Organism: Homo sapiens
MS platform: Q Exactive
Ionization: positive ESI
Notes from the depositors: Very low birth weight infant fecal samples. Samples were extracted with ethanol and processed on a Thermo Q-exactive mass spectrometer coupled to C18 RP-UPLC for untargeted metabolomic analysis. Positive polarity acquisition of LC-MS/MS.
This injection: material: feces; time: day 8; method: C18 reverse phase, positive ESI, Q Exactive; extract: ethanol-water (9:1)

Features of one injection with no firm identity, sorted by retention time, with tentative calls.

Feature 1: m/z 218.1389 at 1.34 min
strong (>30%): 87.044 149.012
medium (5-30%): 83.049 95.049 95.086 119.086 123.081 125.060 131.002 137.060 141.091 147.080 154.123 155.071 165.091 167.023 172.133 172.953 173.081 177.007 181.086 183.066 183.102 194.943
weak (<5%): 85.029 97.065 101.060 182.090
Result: C10H20NO4+; most likely C10H16O4 as [M+NH4]+. No structure assigned.
Assigned peaks: m/z 183.102 C10H15O3+; m/z 173.081 C8H13O4+; m/z 172.133 C9H18NO2+; m/z 165.091 C10H13O2+; m/z 155.071 C8H11O3+; m/z 154.123 C9H16NO+; m/z 147.080 C10H11O+; m/z 141.091 C8H13O2+; m/z 137.060 C8H9O2+; m/z 125.060 C7H9O2+; m/z 123.081 C8H11O+; m/z 119.086 C9H11+; m/z 101.060 C5H9O2+; m/z 95.086 C7H11+; m/z 95.049 C6H7O+; m/z 87.044 C4H7O2+; m/z 83.049 C5H7O+

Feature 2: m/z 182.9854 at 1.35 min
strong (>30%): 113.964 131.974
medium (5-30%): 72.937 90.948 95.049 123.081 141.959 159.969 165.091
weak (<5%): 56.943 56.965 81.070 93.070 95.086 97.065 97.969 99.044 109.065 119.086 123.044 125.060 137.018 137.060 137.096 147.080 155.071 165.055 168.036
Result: Likely iron adduct ion: FeC5H7N2O2+. This scan alone may not settle the call.

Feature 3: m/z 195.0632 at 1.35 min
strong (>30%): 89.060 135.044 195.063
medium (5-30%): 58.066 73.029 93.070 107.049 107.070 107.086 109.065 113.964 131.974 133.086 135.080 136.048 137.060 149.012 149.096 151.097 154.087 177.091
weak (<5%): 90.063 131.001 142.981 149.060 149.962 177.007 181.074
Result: Ion formula probably C8H12NaO4+.
Assigned peaks: m/z 195.063 C8H12NaO4+ precursor; m/z 137.060 C8H9O2+; m/z 135.044 C8H7O2+; m/z 109.065 C7H9O+; m/z 107.070 C4H11O3+; m/z 107.049 C7H7O+; m/z 93.070 C7H9+; m/z 89.060 C4H9O2+; m/z 73.029 C3H5O2+

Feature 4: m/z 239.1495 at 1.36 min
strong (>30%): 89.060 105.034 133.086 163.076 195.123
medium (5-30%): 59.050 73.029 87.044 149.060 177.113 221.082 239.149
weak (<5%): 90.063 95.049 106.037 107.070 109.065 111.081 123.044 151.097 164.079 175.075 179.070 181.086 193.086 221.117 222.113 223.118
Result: Likely pentaethylene glycol, OCCOCCOCCOCCOCCO or a close isomer (C10H22O6, [M+H]+).
Assigned peaks: m/z 239.149 C10H23O6+ precursor; m/z 195.123 C8H19O5+; m/z 177.113 C8H17O4+; m/z 133.086 C6H13O3+; m/z 105.034 C7H5O+; m/z 89.060 C4H9O2+; m/z 87.044 C4H7O2+; m/z 73.029 C3H5O2+; m/z 59.050 C3H7O+
Ranked candidates for C10H22O6 [M+H]+: 0.45 pentaethylene glycol, OCCOCCOCCOCCOCCO; 0.55 something else

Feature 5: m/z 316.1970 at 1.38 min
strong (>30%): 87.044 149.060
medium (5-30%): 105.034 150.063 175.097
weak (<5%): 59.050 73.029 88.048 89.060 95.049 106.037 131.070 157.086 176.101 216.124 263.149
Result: Low-mass fragments fit 87.044 C4H7O2+.

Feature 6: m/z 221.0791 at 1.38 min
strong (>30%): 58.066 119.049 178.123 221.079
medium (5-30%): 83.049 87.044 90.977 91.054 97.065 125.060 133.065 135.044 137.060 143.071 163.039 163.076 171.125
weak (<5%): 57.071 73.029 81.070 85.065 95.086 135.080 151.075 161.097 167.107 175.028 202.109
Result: C10H14NaO4+; most likely C10H14O4 as [M+Na]+. No structure assigned.
Assigned peaks: m/z 221.079 C10H14NaO4+ precursor; m/z 163.076 C10H11O2+; m/z 151.075 C9H11O2+; m/z 143.071 C7H11O3+; m/z 137.060 C8H9O2+; m/z 135.080 C9H11O+; m/z 135.044 C8H7O2+; m/z 133.065 C9H9O+; m/z 125.060 C7H9O2+; m/z 119.049 C8H7O+; m/z 97.065 C6H9O+; m/z 95.086 C7H11+; m/z 91.054 C7H7+; m/z 87.044 C4H7O2+; m/z 85.065 C5H9O+; m/z 83.049 C5H7O+; m/z 81.070 C6H9+; m/z 73.029 C3H5O2+; m/z 57.071 C4H9+
Ranked candidates for C10H14O4 [M+Na]+: 0.17 Guaifenesin, COc1ccccc1OCC(O)CO; 0.83 something else

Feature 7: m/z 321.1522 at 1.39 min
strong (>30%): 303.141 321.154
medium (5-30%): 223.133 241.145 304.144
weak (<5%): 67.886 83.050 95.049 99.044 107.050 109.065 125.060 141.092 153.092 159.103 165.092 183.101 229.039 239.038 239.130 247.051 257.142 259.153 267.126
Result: Ranked ion formulas (unconfirmed): C18H25O3S+, score 0.38. Precursor loses H2O to 303.141.

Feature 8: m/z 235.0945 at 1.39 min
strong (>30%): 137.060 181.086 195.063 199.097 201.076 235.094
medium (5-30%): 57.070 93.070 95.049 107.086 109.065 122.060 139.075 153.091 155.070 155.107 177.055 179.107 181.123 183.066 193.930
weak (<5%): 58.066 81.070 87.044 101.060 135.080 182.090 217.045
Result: C11H16NaO4+; most likely C11H16O4 as [M+Na]+. No structure assigned. This scan alone may not settle the call.
Assigned peaks: m/z 235.094 C11H16NaO4+ precursor; m/z 199.097 C10H15O4+; m/z 195.063 C8H12NaO4+; m/z 183.066 C9H11O4+; m/z 181.086 C10H13O3+; m/z 155.107 C9H15O2+; m/z 155.070 C8H11O3+; m/z 153.091 C9H13O2+; m/z 139.075 C8H11O2+; m/z 137.060 C8H9O2+; m/z 135.080 C9H11O+; m/z 109.065 C7H9O+; m/z 107.086 C8H11+; m/z 101.060 C5H9O2+; m/z 95.049 C6H7O+; m/z 93.070 C7H9+; m/z 87.044 C4H7O2+; m/z 81.070 C6H9+; m/z 57.070 C4H9+

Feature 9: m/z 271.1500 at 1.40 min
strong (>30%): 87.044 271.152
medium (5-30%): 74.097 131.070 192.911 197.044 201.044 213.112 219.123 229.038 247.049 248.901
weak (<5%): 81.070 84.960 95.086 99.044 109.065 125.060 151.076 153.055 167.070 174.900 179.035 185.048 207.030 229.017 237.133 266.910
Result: Low-mass fragments fit 87.044 C4H7O2+, 74.097 C4H12N+.

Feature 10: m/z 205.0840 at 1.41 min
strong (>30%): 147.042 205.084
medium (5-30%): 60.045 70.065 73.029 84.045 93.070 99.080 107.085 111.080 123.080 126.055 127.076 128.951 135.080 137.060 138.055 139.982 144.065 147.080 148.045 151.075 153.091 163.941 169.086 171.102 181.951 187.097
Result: Low-mass fragments fit 107.085 C8H11+, 93.070 C7H9+, 84.045 C4H6NO+, 73.029 C3H5O2+, 70.065 C4H8N+, 60.045 C2H6NO+.

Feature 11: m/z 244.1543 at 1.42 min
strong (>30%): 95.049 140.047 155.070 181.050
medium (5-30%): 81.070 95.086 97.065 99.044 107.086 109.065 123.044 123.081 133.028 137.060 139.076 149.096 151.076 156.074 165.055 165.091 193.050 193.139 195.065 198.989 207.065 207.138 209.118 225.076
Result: C12H22NO4+; most likely C12H18O4 as [M+NH4]+. No structure assigned.
Assigned peaks: m/z 209.118 C12H17O3+; m/z 165.091 C10H13O2+; m/z 155.070 C8H11O3+; m/z 151.076 C9H11O2+; m/z 149.096 C10H13O+; m/z 140.047 C7H8O3+•; m/z 139.076 C8H11O2+; m/z 133.028 C8H5O2+; m/z 123.081 C8H11O+; m/z 123.044 C7H7O2+; m/z 109.065 C7H9O+; m/z 107.086 C8H11+; m/z 99.044 C5H7O2+; m/z 97.065 C6H9O+; m/z 95.086 C7H11+; m/z 95.049 C6H7O+; m/z 81.070 C6H9+

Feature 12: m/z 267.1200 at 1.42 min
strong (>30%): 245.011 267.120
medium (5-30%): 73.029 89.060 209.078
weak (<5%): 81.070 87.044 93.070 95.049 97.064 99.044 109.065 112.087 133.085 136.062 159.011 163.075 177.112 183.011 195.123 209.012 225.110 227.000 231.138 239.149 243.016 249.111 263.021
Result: Ion formula probably C12H20NaO5+. This scan alone may not settle the call.

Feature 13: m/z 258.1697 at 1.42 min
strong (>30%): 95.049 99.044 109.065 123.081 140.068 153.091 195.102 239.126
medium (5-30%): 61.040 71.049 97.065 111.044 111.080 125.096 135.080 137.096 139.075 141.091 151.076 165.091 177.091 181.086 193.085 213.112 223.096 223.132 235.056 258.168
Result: Ion formula probably C13H24NO4+. This scan alone may not settle the call.
Assigned peaks: m/z 258.168 C13H24NO4+ precursor; m/z 223.132 C13H19O3+; m/z 213.112 C11H17O4+; m/z 195.102 C11H15O3+; m/z 181.086 C10H13O3+; m/z 177.091 C11H13O2+; m/z 165.091 C10H13O2+; m/z 153.091 C9H13O2+; m/z 141.091 C8H13O2+; m/z 139.075 C8H11O2+; m/z 137.096 C9H13O+; m/z 135.080 C9H11O+; m/z 125.096 C8H13O+; m/z 123.081 C8H11O+; m/z 111.080 C7H11O+; m/z 111.044 C6H7O2+; m/z 109.065 C7H9O+; m/z 99.044 C5H7O2+; m/z 97.065 C6H9O+; m/z 95.049 C6H7O+; m/z 71.049 C4H7O+

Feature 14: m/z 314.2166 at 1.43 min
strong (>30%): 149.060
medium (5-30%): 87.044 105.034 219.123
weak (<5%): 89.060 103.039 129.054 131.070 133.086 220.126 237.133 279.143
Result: Ion formula probably C13H32NO7+. This scan alone may not settle the call.
Assigned peaks: m/z 237.133 C10H21O6+; m/z 219.123 C10H19O5+; m/z 149.060 C9H9O2+; m/z 131.070 C6H11O3+; m/z 105.034 C7H5O+; m/z 87.044 C4H7O2+
Ranked candidates for C13H28O7 [M+NH4]+: 0.29 hexaethylene glycol monomethyl ether, COCCOCCOCCOCCOCCOCCO; 0.71 something else

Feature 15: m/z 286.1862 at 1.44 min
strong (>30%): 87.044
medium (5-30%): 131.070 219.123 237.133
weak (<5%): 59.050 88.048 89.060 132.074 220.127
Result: C11H28NO7+; most likely C11H24O7 as [M+NH4]+. No structure assigned.
Assigned peaks: m/z 237.133 C10H21O6+; m/z 219.123 C10H19O5+; m/z 131.070 C6H11O3+; m/z 87.044 C4H7O2+
Ranked candidates for C11H24O7 [M+NH4]+: 0.15 COC(O)COCCOCCOCCOCCO; 0.85 something else

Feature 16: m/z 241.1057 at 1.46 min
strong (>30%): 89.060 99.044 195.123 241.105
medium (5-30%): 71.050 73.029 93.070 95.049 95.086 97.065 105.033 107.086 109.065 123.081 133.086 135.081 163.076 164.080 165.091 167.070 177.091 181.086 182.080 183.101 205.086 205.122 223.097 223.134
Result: Precursor loses 2 H2O to 205.086, C2H4O2 to 181.086, CH2O2 + H2O to 177.091. Low-mass fragments fit 107.086 C8H11+, 95.086 C7H11+, 93.070 C7H9+, 89.060 C4H9O2+, 73.029 C3H5O2+. Commonly read as 89.060 (polyethylene glycol unit), though other structures fit.

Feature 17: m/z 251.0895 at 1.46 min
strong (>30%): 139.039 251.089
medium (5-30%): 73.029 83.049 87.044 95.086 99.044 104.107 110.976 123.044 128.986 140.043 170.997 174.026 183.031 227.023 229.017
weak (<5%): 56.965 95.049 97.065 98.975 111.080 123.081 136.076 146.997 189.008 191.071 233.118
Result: Ion formula probably C11H16NaO5+. This scan alone may not settle the call.
Assigned peaks: m/z 251.089 C11H16NaO5+ precursor; m/z 191.071 C11H11O3+; m/z 139.039 C7H7O3+; m/z 123.081 C8H11O+; m/z 123.044 C7H7O2+; m/z 111.080 C7H11O+; m/z 99.044 C5H7O2+; m/z 97.065 C6H9O+; m/z 95.086 C7H11+; m/z 95.049 C6H7O+; m/z 87.044 C4H7O2+; m/z 83.049 C5H7O+; m/z 73.029 C3H5O2+

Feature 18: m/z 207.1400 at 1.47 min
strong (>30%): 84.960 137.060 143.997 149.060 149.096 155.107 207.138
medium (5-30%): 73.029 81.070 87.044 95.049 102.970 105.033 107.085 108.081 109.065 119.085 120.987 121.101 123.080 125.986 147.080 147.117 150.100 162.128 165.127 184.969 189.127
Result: C13H19O2+; most likely C13H18O2 as [M+H]+. No structure assigned.
Assigned peaks: m/z 207.138 C13H19O2+ precursor; m/z 189.127 C13H17O+; m/z 165.127 C11H17O+; m/z 155.107 C9H15O2+; m/z 149.096 C10H13O+; m/z 149.060 C9H9O2+; m/z 147.117 C11H15+; m/z 147.080 C10H11O+; m/z 137.060 C8H9O2+; m/z 123.080 C8H11O+; m/z 121.101 C9H13+; m/z 119.085 C9H11+; m/z 109.065 C7H9O+; m/z 107.085 C8H11+; m/z 105.033 C7H5O+; m/z 95.049 C6H7O+; m/z 87.044 C4H7O2+; m/z 81.070 C6H9+; m/z 73.029 C3H5O2+

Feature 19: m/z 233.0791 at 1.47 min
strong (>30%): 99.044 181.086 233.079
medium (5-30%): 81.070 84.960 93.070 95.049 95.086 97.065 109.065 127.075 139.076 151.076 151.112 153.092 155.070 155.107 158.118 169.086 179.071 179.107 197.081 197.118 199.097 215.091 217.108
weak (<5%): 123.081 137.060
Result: Ion formula probably C11H14NaO4+. This scan alone may not settle the call.
Assigned peaks: m/z 233.079 C11H14NaO4+ precursor; m/z 197.081 C10H13O4+; m/z 181.086 C10H13O3+; m/z 179.071 C10H11O3+; m/z 169.086 C9H13O3+; m/z 155.070 C8H11O3+; m/z 153.092 C9H13O2+; m/z 151.076 C9H11O2+; m/z 139.076 C8H11O2+; m/z 137.060 C8H9O2+; m/z 127.075 C7H11O2+; m/z 123.081 C8H11O+; m/z 109.065 C7H9O+; m/z 99.044 C5H7O2+; m/z 97.065 C6H9O+; m/z 95.086 C7H11+; m/z 95.049 C6H7O+; m/z 93.070 C7H9+; m/z 81.070 C6H9+
